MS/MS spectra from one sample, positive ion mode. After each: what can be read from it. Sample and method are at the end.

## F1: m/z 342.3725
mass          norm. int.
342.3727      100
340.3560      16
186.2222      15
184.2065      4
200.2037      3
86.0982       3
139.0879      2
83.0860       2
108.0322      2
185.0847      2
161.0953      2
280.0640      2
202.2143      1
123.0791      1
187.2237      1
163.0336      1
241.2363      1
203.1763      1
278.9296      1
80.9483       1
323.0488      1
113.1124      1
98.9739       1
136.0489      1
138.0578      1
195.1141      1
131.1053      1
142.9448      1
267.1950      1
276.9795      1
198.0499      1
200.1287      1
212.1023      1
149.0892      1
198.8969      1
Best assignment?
Ion formula probably C22H48NO+. RT = 5.5 min

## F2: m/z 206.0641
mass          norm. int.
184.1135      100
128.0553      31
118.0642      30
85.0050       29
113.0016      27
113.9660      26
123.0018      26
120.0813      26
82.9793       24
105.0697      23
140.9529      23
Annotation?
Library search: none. No confident formula. By mass alone: 120.0813 C8H10N+, 118.0642 C8H8N+, 105.0697 C8H9+. Often a marker: 120.0813 (phenylalanine immonium); isomers are possible. RT = 5.6 min

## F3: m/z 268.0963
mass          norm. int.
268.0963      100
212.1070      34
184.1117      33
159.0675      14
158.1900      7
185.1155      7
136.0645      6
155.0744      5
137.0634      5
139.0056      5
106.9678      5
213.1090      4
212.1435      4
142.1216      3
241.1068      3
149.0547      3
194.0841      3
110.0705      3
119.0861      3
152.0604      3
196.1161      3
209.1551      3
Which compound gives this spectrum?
Composition C16H14NO3+; not identified further. Estimated probability 0.92. RT = 5.5 min.
Peak assignments: 159.0675 C10H9NO+•; 184.1117 C13H14N+ (loss of C3O3); 212.1070 C14H14NO+ (loss of C2O2); 268.0963 C16H14NO3+ precursor
Structure candidates for C16H15NO4 [M+H-H2O]+, most likely first: 0.30 Coumarin 343, O=C(O)c1cc2cc3c4c(c2oc1=O)CCCN4CCC3; 0.70 something else

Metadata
MS platform: impact
Study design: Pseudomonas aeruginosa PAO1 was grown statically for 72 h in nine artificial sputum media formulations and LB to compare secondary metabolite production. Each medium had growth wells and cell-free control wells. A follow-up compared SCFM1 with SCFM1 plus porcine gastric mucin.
Run type: medium control
Time: 72 h
Medium: Cordwell artificial sputum medium
Setting: static 24-well plate, 37 C
Study: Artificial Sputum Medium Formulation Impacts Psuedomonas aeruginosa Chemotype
